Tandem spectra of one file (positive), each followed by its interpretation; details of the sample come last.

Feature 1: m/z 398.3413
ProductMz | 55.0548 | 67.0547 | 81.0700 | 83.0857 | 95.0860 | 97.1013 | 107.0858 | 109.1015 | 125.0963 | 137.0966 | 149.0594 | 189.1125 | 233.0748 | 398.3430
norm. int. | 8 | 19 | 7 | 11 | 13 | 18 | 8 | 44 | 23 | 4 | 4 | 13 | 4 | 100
assignment | C4H7+ | C5H7+ | C6H9+ | C6H11+ | C7H11+ | C7H13+ | C8H11+ | C8H13+ | C8H13O+ | C9H13O+ | - | - | - | C27H44NO+ precursor
What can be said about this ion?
Best ion formula, uncertain: C27H44NO+. Estimated probability 0.56. RT 4.8 min.

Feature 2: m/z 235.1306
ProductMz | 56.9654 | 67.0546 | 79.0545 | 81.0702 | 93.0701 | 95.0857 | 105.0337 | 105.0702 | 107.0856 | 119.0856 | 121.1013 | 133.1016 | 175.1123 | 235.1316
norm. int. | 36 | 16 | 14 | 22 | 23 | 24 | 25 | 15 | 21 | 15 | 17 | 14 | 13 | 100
assignment | - | C5H7+ | C6H7+ | C6H9+ | C7H9+ | C7H11+ | C7H5O+ | C8H9+ | C8H11+ | C9H11+ | C9H13+ | C10H13+ | C12H15O+ (loss of H5NaO2) | C12H20NaO3+ precursor
Best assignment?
Ion formula C12H20NaO3+; adduct and structure open. Another ion of the same compound would help confirm this. Estimated probability 0.97. RT 4.4 min.

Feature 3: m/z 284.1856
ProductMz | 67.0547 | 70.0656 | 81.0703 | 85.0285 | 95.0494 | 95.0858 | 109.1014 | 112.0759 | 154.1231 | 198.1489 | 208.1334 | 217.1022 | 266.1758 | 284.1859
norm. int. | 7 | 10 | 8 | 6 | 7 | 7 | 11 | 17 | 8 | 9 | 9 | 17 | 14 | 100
assignment | C5H7+ | C4H8N+ | C6H9+ | C4H5O2+ | C6H7O+ | C7H11+ | C8H13+ | C6H10NO+ | C9H16NO+ | C11H20NO2+ (loss of C4H6O2) | C12H18NO2+ (loss of C3H8O2) | - | C15H24NO3+ (loss of H2O) | C15H26NO4+ precursor
Which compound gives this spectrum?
Ion formula C15H26NO4+; adduct and structure open. Estimated probability 1.00. RT 3.7 min.

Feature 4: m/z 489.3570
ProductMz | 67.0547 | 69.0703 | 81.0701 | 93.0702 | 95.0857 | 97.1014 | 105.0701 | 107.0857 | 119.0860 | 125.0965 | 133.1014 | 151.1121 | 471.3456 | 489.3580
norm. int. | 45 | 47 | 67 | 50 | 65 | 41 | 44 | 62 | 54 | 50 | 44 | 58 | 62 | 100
assignment | C5H7+ | C5H9+ | C6H9+ | C7H9+ | C7H11+ | C7H13+ | C8H9+ | C8H11+ | C9H11+ | C8H13O+ | C10H13+ | C10H15O+ | C30H47O4+ (loss of H2O) | C30H49O5+ precursor
Best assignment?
Ion formula C30H49O5+; adduct and structure open. A better scan would help confirm this. Estimated probability 0.98. RT 4.4 min.

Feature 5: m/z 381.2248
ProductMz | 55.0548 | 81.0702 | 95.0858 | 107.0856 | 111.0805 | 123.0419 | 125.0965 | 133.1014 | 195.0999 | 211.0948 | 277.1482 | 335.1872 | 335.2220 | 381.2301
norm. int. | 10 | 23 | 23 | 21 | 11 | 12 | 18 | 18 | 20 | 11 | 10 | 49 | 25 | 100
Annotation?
Fragments with one fitting formula: 133.1014 C10H13+, 125.0965 C8H13O+, 111.0805 C7H11O+, 107.0856 C8H11+, 95.0858 C7H11+, 81.0702 C6H9+, 55.0548 C4H7+. RT 5.2 min.

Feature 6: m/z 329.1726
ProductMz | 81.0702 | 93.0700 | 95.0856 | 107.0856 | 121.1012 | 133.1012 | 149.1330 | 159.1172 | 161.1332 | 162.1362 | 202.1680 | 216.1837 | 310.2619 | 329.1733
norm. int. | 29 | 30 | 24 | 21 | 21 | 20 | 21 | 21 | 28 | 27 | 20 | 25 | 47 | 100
assignment | C6H9+ | C7H9+ | C7H11+ | C8H11+ | C9H13+ | C10H13+ | C11H17+ | C12H15+ | C12H17+ | - | - | - | - | C18H26NaO4+ precursor
Best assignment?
Best ion formula, uncertain: C18H26NaO4+. Another ion of the same compound would help confirm this. Estimated probability 0.83. RT 5.2 min.

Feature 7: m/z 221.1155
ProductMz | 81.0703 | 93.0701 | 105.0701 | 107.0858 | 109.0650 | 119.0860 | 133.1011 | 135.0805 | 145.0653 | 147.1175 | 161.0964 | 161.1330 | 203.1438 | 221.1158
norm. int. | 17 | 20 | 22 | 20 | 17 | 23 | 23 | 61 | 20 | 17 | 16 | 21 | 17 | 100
assignment | C6H9+ | C7H9+ | C8H9+ | C8H11+ | C7H9O+ | C9H11+ | C10H13+ (loss of CH5NaO3) | C9H11O+ (loss of C2H7NaO2) | - | C11H15+ (loss of H3NaO3) | C11H13O+ (loss of H5NaO2) | - | - | C11H18NaO3+ precursor
Identity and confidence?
Best ion formula, uncertain: C11H18NaO3+. This spectrum alone may not be enough to confirm it. Estimated probability 0.78. RT 3.9 min.

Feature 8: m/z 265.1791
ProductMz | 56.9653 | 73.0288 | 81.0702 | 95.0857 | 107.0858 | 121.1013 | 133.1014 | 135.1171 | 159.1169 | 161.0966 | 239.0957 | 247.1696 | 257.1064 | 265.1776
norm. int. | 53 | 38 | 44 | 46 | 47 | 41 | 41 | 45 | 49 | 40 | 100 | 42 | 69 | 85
assignment | - | C3H5O2+ | C6H9+ | C7H11+ | C8H11+ | C9H13+ | C10H13+ | C10H15+ | C12H15+ | C11H13O+ | - | C16H23O2+ (loss of H2O) | - | C16H25O3+ precursor
Best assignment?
Ion C16H25O3+, likely [M+H]+ of C16H24O3; structure open. Estimated probability 0.75. RT 3.9 min.

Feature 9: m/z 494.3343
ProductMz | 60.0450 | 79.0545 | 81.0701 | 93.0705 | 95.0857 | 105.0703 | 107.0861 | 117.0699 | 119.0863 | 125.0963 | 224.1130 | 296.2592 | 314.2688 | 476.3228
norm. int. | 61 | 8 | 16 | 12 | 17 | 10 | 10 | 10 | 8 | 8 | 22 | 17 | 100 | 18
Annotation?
Formula candidates: C24H48NO9+, score 0.57. Assuming C24H48NO9+: fragment formulas: 476.3228 C24H46NO8+, 314.2688 C18H36NO3+, 296.2592 C18H34NO2+, 224.1130 C8H18NO6+, 125.0963 C8H13O+, 119.0863 C9H11+, 117.0699 C9H9+, 107.0861 C8H11+, 105.0703 C8H9+, 95.0857 C7H11+, 93.0705 C7H9+, 81.0701 C6H9+, 79.0545 C6H7+, 60.0450 C2H6NO+. RT 4.4 min.

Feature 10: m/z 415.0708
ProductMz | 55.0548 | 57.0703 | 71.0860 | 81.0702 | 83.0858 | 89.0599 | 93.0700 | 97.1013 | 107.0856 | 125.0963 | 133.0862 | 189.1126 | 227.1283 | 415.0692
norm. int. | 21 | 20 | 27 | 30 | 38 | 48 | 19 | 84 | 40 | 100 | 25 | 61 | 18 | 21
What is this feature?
Formula candidates: C13H19O15+, score 0.59; C17H21O8P2+, score 0.12. Assuming C13H19O15+: assigned ions: 133.0862 C6H13O3+, 125.0963 C8H13O+, 107.0856 C8H11+, 97.1013 C7H13+, 93.0700 C7H9+, 89.0599 C4H9O2+, 83.0858 C6H11+, 81.0702 C6H9+, 71.0860 C5H11+, 57.0703 C4H9+, 55.0548 C4H7+. RT 4.9 min.

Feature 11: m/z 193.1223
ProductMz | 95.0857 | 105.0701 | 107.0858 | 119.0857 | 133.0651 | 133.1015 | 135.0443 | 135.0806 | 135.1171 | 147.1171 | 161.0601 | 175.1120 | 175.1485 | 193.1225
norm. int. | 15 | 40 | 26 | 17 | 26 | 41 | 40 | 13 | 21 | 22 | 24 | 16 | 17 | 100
assignment | C7H11+ (loss of C5H6O2) | C8H9+ (loss of C4H8O2) | C8H11+ (loss of C4H6O2) | C9H11+ (loss of C3H6O2) | C9H9O+ (loss of C3H8O) | C10H13+ (loss of C2H4O2) | C8H7O2+ (loss of C4H10) | C9H11O+ (loss of C3H6O) | C10H15+ (loss of C2H2O2) | C11H15+ (loss of CH2O2) | - | C12H15O+ (loss of H2O) | - | C12H17O2+ precursor
What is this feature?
[M+H-H2O]+ of C12H18O3; a weak lead is Jasmonic acid, CCC=CCC1C(=O)CCC1CC(=O)O or something close to it. Estimated probability 0.64. RT 4.3 min.
Chance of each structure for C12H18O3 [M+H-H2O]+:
Jasmonic acid, CCC=CCC1C(=O)CCC1CC(=O)O 14%
other 86%

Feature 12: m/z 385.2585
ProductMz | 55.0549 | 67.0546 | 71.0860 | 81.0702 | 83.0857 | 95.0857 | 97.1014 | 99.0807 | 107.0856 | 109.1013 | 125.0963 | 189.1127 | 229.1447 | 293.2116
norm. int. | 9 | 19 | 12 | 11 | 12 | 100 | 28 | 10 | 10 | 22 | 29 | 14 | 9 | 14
assignment | C4H7+ | C5H7+ | C5H11+ | C6H9+ | C6H11+ | C7H11+ | C7H13+ | C6H11O+ | C8H11+ | C8H13+ | C8H13O+ | C9H17O4+ | C12H21O4+ | C18H29O3+ (loss of C3H8O3)
What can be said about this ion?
Best ion formula, uncertain: C21H37O6+. Estimated probability 0.74. RT 4.5 min.

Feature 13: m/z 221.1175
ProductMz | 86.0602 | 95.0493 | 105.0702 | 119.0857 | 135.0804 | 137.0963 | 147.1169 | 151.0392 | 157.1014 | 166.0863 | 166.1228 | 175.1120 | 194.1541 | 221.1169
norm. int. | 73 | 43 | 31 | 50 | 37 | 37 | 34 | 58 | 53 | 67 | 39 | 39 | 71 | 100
assignment | - | C6H7O+ | C8H9+ | C9H11+ | C9H11O+ (loss of C4H6O2) | C9H13O+ (loss of C4H4O2) | C11H15+ (loss of C2H2O3) | C8H7O3+ (loss of C5H10) | C12H13+ (loss of CH2O2 + H2O) | - | - | C12H15O+ (loss of CH2O2) | - | C13H17O3+ precursor
Which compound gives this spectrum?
Ion formula C13H17O3+; adduct and structure open. Estimated probability 1.00. RT 4.5 min.
Chance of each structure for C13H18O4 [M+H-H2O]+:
8-(5-formylfuran-2-yl)octanoic acid, O=Cc1ccc(CCCCCCCC(=O)O)o1 37%
other 63%

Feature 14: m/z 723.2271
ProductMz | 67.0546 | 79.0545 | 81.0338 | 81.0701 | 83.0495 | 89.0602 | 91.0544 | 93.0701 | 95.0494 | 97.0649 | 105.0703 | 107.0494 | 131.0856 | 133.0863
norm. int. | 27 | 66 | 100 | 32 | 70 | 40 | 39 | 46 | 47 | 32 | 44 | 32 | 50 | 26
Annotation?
Fragments with one fitting formula: 133.0863 C6H13O3+, 131.0856 C10H11+, 107.0494 C7H7O+, 105.0703 C8H9+, 97.0649 C6H9O+, 95.0494 C6H7O+, 93.0701 C7H9+, 91.0544 C7H7+, 89.0602 C4H9O2+, 83.0495 C5H7O+, 81.0701 C6H9+, 81.0338 C5H5O+, 79.0545 C6H7+, 67.0546 C5H7+. Formula candidates: C37H39O15+, score 0.47. RT 3.9 min.

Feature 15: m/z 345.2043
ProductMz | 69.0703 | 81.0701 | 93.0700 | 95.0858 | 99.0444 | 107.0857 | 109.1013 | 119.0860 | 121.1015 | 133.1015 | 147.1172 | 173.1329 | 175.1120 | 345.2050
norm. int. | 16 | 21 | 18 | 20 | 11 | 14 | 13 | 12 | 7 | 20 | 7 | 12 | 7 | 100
assignment | C5H9+ | C6H9+ | C7H9+ | C7H11+ | C5H7O2+ | C8H11+ | C8H13+ | C9H11+ | C9H13+ | C10H13+ | C11H15+ | C13H17+ | C12H15O+ | C19H30NaO4+ precursor
What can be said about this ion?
Best ion formula, uncertain: C19H30NaO4+. Estimated probability 0.55. RT 4.9 min.

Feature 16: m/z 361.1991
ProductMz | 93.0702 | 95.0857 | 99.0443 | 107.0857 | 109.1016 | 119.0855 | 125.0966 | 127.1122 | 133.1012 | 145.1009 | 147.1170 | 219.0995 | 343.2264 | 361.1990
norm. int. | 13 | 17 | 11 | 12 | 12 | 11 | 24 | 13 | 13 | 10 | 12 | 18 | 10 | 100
assignment | C7H9+ | C7H11+ | C5H7O2+ | C8H11+ | C8H13+ | C9H11+ | C8H13O+ | C8H15O+ | C10H13+ | C11H13+ | C11H15+ | C11H16NaO3+ | - | C19H30NaO5+ precursor
What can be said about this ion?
Best ion formula, uncertain: C19H30NaO5+. Estimated probability 0.59. RT 4.8 min.

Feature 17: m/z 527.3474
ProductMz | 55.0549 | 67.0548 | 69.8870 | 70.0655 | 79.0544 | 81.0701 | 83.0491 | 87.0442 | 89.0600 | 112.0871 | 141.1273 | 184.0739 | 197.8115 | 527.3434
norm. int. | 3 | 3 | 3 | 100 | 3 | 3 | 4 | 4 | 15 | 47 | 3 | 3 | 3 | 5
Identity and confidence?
Fragments with one fitting formula: 112.0871 C5H10N3+, 89.0600 C4H9O2+, 70.0655 C4H8N+. RT 4.2 min.

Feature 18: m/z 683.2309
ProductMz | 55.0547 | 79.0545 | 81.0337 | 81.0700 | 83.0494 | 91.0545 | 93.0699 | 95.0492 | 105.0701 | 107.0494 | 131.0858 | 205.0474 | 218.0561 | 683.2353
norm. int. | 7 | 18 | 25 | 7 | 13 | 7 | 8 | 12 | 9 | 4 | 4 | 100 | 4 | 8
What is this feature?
Fragments with one fitting formula: 105.0701 C8H9+, 95.0492 C6H7O+, 93.0699 C7H9+, 91.0545 C7H7+, 83.0494 C5H7O+, 81.0700 C6H9+, 81.0337 C5H5O+, 79.0545 C6H7+, 55.0547 C4H7+. Formula candidates: C28H44O17P+, score 0.46; C33H40NaO14+, score 0.13. RT 3.8 min.

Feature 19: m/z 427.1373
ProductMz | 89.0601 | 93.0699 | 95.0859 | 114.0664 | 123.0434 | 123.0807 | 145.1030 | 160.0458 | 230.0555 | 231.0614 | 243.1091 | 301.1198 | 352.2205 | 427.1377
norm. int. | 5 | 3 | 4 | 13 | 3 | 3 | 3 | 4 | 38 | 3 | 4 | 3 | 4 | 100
assignment | C4H9O2+ | C7H9+ | C7H11+ | - | C7H7O2+ | C8H11O+ | - | - | C11H11NaO4+• | - | - | C19H18NaO2+ | - | C21H24NaO8+ precursor
Best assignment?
Best ion formula, uncertain: C21H24NaO8+. A better scan would help confirm this. Estimated probability 0.66. RT 3.7 min.

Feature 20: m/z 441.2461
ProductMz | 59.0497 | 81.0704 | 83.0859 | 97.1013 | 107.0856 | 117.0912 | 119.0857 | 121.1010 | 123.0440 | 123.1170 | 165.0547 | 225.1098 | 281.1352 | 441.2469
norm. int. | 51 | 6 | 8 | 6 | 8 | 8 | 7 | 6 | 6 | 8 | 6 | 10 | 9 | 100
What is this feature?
Fragments with one fitting formula: 123.1170 C9H15+, 121.1010 C9H13+, 119.0857 C9H11+, 117.0912 C6H13O2+, 107.0856 C8H11+, 97.1013 C7H13+, 83.0859 C6H11+, 81.0704 C6H9+, 59.0497 C3H7O+. Formula candidates: C21H38NaO8+, score 0.08. RT 4.2 min.

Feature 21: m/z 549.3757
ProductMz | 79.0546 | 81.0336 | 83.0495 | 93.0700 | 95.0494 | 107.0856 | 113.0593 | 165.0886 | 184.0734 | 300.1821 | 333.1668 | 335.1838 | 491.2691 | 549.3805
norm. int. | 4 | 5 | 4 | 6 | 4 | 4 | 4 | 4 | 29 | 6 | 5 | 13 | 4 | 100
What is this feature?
Fragments with one fitting formula: 107.0856 C8H11+, 95.0494 C6H7O+, 93.0700 C7H9+, 83.0495 C5H7O+, 81.0336 C5H5O+, 79.0546 C6H7+. Formula candidates: C30H54NaO7+, score 0.18. RT 4.4 min.

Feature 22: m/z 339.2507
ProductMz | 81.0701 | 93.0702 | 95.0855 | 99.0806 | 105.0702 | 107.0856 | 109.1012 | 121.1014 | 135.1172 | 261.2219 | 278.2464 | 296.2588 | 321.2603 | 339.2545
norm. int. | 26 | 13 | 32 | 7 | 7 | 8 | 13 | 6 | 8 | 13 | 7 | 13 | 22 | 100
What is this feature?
Fragments with one fitting formula: 135.1172 C10H15+, 121.1014 C9H13+, 109.1012 C8H13+, 107.0856 C8H11+, 105.0702 C8H9+, 99.0806 C6H11O+, 95.0855 C7H11+, 93.0702 C7H9+, 81.0701 C6H9+. RT 5.2 min.

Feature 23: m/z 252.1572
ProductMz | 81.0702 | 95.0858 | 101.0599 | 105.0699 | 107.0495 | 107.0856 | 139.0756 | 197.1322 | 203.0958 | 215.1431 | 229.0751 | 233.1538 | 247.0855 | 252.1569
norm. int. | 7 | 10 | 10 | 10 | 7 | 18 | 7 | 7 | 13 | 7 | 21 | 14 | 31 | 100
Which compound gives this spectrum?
Fragments with one fitting formula: 101.0599 C5H9O2+, 95.0858 C7H11+, 81.0702 C6H9+. RT 3.9 min.

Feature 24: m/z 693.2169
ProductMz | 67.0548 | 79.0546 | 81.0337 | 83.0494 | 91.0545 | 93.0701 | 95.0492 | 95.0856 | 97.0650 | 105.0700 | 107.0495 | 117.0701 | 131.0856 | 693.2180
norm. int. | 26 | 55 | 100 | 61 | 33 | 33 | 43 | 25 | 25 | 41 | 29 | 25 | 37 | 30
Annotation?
Formula candidates: C36H37O14+, score 0.58. If right, neutral C36H36O14, [M+H]+. Assuming C36H37O14+: fragments: 131.0856 C10H11+, 117.0701 C9H9+, 107.0495 C7H7O+, 105.0700 C8H9+, 97.0650 C6H9O+, 95.0856 C7H11+, 95.0492 C6H7O+, 93.0701 C7H9+, 91.0545 C7H7+, 83.0494 C5H7O+, 81.0337 C5H5O+, 79.0546 C6H7+, 67.0548 C5H7+. RT 4.0 min.

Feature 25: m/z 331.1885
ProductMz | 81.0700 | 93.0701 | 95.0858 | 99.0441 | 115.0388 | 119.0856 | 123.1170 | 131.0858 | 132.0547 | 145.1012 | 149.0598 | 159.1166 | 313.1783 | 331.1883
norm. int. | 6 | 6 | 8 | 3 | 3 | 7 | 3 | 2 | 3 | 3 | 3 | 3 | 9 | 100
assignment | C6H9+ | C7H9+ | C7H11+ | C5H7O2+ | C5H7O3+ | C9H11+ | C9H15+ | C10H11+ | - | C11H13+ | C9H9O2+ | C12H15+ | C18H26NaO3+ (loss of H2O) | C18H28NaO4+ precursor
Best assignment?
Best ion formula, uncertain: C18H28NaO4+. Estimated probability 0.59. RT 4.7 min.

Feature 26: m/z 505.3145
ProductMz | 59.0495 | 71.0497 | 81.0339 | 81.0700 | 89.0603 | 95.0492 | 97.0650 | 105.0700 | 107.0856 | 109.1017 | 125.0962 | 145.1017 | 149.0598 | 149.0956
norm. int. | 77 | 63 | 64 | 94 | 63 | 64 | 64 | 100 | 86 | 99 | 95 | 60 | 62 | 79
assignment | C3H7O+ | C4H7O+ | C5H5O+ | C6H9+ | - | C6H7O+ | C6H9O+ | C8H9+ | C8H11+ | C8H13+ | C8H13O+ | C11H13+ | C9H9O2+ | C10H13O+
Annotation?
Best ion formula, uncertain: C27H46NaO7+. Another ion of the same compound would help confirm this. Estimated probability 0.58. RT 4.5 min.

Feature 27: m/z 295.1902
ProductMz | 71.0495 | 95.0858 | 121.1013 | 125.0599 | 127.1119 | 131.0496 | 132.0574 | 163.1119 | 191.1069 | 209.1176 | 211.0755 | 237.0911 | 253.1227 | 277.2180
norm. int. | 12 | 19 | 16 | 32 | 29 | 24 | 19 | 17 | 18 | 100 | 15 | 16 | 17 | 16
assignment | C4H7O+ | C7H11+ | C9H13+ | C7H9O2+ | C8H15O+ | C9H7O+ | C9H8O+• | C11H15O+ | C12H15O2+ | C12H17O3+ (loss of C5H10O) | - | - | - | -
What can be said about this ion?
Ion C17H27O4+, likely [M+H]+ of C17H26O4; structure open. Estimated probability 0.74. RT 4.1 min.

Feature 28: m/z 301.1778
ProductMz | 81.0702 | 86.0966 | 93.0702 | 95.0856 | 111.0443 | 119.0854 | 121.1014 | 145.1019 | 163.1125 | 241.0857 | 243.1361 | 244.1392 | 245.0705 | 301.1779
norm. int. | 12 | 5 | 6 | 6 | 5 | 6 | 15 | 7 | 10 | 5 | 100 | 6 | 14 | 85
assignment | C6H9+ | - | C7H9+ | C7H11+ | C6H7O2+ | C9H11+ | C9H13+ | C11H13+ | C11H15O+ | - | C14H20NaO2+ (loss of C3H6O) | - | - | C17H26NaO3+ precursor
Best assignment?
Best ion formula, uncertain: C17H26NaO3+. Estimated probability 0.86. RT 4.6 min.

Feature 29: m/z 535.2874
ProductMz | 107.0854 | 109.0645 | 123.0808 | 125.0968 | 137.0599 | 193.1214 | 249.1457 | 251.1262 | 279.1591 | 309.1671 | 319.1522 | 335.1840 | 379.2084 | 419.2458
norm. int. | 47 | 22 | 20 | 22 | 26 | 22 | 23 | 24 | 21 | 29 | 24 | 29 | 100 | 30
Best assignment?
Fragments with one fitting formula: 125.0968 C8H13O+, 123.0808 C8H11O+, 107.0854 C8H11+. RT 4.5 min.

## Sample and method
Source: Homo sapiens
Acquired on: Q Exactive
Study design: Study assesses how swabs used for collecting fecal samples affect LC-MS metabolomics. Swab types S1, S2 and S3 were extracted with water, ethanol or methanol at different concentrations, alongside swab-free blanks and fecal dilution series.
Run details: swab type: S2; extract: 90% ethanol; method: C18 RP-UHPLC Q Exactive positive; material: feces
Data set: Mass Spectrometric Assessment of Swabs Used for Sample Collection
Keywords: Swab, metabolomics, GNPS, feces
